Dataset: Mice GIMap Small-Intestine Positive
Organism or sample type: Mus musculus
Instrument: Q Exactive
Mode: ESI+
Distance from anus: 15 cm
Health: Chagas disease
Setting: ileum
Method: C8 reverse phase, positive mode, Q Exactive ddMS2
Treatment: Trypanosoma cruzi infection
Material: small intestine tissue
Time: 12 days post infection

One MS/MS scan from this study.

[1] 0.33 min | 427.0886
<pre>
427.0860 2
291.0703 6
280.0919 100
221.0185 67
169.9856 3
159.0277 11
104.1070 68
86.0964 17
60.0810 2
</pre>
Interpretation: Small ions: 104.1070 C5H14NO+, 86.0964 C5H12N+. Formula: undetermined. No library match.
